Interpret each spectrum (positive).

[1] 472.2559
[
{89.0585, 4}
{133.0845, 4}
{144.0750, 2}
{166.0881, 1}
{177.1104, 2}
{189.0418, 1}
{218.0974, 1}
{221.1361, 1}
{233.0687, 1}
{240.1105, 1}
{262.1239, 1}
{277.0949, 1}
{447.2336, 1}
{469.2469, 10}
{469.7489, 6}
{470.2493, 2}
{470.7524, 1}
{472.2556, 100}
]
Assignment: Small ions: 144.0750 C5H10N3O2+, 133.0845 C6H13O3+, 89.0585 C4H9O2+. Commonly read as 133.0845 (polyethylene glycol unit), 89.0585 (polyethylene glycol unit), though other structures fit. No confident formula. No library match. It comes off at 240 s.

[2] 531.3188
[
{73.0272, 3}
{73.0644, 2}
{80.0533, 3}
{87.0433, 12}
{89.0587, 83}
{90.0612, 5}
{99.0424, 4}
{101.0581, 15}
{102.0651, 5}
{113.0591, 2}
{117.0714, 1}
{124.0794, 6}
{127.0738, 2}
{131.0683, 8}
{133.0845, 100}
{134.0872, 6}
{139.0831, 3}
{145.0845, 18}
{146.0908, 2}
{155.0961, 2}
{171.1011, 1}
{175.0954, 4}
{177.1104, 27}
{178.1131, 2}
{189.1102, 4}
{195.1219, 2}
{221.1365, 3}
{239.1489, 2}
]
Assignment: Small ions: 145.0845 C7H13O3+, 133.0845 C6H13O3+, 89.0587 C4H9O2+. Commonly read as 133.0845 (polyethylene glycol unit), 89.0587 (polyethylene glycol unit), though other structures fit. No confident formula. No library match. It comes off at 241 s.

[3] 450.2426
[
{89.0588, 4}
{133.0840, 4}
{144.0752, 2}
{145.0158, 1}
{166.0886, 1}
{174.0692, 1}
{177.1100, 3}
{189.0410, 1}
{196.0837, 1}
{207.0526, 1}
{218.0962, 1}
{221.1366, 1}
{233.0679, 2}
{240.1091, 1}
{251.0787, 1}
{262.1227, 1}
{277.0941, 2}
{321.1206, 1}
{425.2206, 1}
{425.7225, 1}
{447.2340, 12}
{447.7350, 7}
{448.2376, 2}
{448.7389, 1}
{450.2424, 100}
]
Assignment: Small ions: 144.0752 C5H10N3O2+, 89.0588 C4H9O2+. Commonly read as 89.0588 (polyethylene glycol unit), though other structures fit. No confident formula. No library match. It comes off at 237 s.

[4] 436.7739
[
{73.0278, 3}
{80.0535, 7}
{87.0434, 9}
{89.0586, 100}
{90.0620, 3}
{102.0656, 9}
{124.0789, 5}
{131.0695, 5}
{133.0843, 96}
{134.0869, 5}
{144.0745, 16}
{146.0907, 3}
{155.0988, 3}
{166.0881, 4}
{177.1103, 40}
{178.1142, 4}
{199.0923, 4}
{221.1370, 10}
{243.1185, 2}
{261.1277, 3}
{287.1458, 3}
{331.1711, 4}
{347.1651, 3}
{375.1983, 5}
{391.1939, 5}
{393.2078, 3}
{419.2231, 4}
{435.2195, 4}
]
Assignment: Small ions: 133.0843 C6H13O3+, 102.0656 C3H8N3O+, 89.0586 C4H9O2+. Commonly read as 133.0843 (polyethylene glycol unit), 89.0586 (polyethylene glycol unit), though other structures fit. No confident formula. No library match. It comes off at 237 s.

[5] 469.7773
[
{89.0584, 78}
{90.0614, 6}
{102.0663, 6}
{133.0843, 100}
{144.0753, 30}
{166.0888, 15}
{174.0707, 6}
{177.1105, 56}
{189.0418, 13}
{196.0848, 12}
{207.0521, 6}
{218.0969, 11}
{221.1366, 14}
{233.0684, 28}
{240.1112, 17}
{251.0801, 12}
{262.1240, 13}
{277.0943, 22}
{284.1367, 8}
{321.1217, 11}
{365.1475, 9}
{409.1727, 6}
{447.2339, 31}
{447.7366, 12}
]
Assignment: Small ions: 144.0753 C5H10N3O2+, 133.0843 C6H13O3+, 89.0584 C4H9O2+. Commonly read as 133.0843 (polyethylene glycol unit), 89.0584 (polyethylene glycol unit), though other structures fit. No confident formula. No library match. It comes off at 240 s.

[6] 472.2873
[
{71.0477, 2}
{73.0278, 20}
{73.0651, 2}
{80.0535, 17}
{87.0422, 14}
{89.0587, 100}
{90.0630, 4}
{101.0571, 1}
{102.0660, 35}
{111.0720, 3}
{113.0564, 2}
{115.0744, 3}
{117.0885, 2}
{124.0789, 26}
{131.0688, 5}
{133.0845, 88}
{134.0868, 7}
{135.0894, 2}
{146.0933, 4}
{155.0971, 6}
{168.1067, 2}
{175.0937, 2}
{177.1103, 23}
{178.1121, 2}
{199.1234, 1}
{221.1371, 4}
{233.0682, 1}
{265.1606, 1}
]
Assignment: Small ions: 133.0845 C6H13O3+, 89.0587 C4H9O2+, 73.0278 C3H5O2+. Commonly read as 133.0845 (polyethylene glycol unit), 89.0587 (polyethylene glycol unit), though other structures fit. No confident formula. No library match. It comes off at 243 s.

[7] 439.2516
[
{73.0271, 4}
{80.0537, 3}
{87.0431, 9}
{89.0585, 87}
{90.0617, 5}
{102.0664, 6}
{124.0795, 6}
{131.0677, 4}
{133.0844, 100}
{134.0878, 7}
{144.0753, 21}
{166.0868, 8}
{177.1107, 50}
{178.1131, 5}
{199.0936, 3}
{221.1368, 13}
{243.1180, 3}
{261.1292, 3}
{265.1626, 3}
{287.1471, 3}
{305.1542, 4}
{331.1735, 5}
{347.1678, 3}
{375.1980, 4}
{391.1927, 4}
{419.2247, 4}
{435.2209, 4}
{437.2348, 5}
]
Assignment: Small ions: 144.0753 C5H10N3O2+, 133.0844 C6H13O3+, 89.0585 C4H9O2+. Commonly read as 133.0844 (polyethylene glycol unit), 89.0585 (polyethylene glycol unit), though other structures fit. No confident formula. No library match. It comes off at 236 s.

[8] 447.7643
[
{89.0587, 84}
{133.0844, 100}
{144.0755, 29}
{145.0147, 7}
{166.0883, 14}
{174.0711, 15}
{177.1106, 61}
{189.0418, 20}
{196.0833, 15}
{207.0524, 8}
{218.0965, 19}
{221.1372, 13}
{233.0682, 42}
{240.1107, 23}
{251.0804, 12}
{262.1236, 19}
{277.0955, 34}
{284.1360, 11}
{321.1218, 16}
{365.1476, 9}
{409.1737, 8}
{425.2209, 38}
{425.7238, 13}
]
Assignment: Small ions: 144.0755 C5H10N3O2+, 133.0844 C6H13O3+, 89.0587 C4H9O2+. Commonly read as 133.0844 (polyethylene glycol unit), 89.0587 (polyethylene glycol unit), though other structures fit. No confident formula. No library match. It comes off at 237 s.

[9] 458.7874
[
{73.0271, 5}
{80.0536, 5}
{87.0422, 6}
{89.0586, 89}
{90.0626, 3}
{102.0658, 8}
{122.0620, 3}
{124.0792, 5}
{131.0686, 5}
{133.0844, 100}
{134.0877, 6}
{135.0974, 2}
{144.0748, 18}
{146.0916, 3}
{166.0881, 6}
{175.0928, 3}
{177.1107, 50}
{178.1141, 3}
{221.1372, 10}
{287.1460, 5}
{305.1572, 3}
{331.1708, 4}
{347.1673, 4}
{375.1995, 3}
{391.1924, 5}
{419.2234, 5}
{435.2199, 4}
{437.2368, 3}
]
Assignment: Small ions: 144.0748 C5H10N3O2+, 133.0844 C6H13O3+, 89.0586 C4H9O2+. Commonly read as 133.0844 (polyethylene glycol unit), 89.0586 (polyethylene glycol unit), though other structures fit. No confident formula. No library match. It comes off at 240 s.

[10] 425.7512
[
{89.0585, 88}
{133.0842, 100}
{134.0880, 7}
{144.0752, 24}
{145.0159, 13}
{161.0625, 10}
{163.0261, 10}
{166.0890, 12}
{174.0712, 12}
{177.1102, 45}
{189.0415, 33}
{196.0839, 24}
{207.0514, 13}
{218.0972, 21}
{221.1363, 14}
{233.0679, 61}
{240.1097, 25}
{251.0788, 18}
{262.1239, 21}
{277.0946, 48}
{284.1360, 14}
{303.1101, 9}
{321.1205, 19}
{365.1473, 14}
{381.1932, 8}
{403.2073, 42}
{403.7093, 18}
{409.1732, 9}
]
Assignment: Small ions: 144.0752 C5H10N3O2+, 89.0585 C4H9O2+. Commonly read as 89.0585 (polyethylene glycol unit), though other structures fit. No confident formula. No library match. It comes off at 234 s.

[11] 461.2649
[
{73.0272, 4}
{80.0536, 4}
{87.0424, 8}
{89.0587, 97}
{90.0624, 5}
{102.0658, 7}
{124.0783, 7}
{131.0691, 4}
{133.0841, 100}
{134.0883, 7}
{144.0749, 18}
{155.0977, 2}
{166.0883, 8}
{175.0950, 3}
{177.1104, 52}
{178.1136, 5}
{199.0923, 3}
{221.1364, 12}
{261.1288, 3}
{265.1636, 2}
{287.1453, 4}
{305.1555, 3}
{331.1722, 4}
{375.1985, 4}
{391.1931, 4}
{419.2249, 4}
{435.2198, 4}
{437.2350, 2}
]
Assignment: Small ions: 144.0749 C5H10N3O2+, 89.0587 C4H9O2+. Commonly read as 89.0587 (polyethylene glycol unit), though other structures fit. No confident formula. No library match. It comes off at 239 s.

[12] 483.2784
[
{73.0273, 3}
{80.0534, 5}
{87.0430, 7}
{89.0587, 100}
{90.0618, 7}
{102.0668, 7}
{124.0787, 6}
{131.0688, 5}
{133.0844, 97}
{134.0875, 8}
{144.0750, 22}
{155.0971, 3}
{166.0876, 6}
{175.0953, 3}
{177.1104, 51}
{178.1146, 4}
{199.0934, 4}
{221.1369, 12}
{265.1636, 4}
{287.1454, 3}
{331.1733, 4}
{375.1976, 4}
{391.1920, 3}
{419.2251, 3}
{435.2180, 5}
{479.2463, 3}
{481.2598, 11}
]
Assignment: Small ions: 144.0750 C5H10N3O2+, 133.0844 C6H13O3+, 89.0587 C4H9O2+. Commonly read as 133.0844 (polyethylene glycol unit), 89.0587 (polyethylene glycol unit), though other structures fit. No confident formula. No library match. It comes off at 243 s.

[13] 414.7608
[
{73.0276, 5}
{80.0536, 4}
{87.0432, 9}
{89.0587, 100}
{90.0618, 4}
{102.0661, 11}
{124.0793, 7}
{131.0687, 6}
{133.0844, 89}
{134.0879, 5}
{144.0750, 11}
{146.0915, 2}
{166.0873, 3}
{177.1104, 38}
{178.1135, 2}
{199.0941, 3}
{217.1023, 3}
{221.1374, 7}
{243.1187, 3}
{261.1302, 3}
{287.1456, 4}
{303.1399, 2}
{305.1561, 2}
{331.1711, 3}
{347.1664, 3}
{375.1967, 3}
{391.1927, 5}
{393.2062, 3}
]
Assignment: Small ions: 144.0750 C5H10N3O2+, 133.0844 C6H13O3+, 89.0587 C4H9O2+. Commonly read as 133.0844 (polyethylene glycol unit), 89.0587 (polyethylene glycol unit), though other structures fit. No confident formula. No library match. It comes off at 234 s.

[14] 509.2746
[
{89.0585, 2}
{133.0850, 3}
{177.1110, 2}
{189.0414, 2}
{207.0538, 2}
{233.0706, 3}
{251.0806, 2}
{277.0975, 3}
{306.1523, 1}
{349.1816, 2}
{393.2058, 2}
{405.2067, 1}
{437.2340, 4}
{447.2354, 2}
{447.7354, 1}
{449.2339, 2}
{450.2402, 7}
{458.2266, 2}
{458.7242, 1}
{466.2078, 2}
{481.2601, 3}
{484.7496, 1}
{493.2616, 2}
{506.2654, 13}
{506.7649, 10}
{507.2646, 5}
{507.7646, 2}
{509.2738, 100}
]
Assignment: Small ions: 133.0850 C6H13O3+, 89.0585 C4H9O2+. Commonly read as 133.0850 (polyethylene glycol unit), 89.0585 (polyethylene glycol unit), though other structures fit. No confident formula. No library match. It comes off at 237 s.

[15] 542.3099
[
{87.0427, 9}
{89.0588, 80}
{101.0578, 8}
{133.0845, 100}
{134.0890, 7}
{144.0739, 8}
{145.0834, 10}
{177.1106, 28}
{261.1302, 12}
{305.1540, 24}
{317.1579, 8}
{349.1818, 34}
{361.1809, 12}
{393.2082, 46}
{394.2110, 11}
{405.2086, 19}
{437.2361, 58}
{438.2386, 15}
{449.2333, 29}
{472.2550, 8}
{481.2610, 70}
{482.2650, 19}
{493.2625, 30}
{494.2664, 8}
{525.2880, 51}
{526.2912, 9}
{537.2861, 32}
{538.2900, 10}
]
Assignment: Small ions: 133.0845 C6H13O3+, 89.0588 C4H9O2+, 87.0427 C4H7O2+. Commonly read as 133.0845 (polyethylene glycol unit), 89.0588 (polyethylene glycol unit), though other structures fit. No confident formula. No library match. It comes off at 242 s.

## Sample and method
Source given for the study: Marine Sediment
MS platform: impact
This injection: material: marine reef sediment; method: C18 RP-UHPLC, positive mode, Bruker maXis Impact; extract: 50% methanol
Project: SEED Sediment Samples Dec 2018
Keywords: Marine Sediment, Reef, Soil
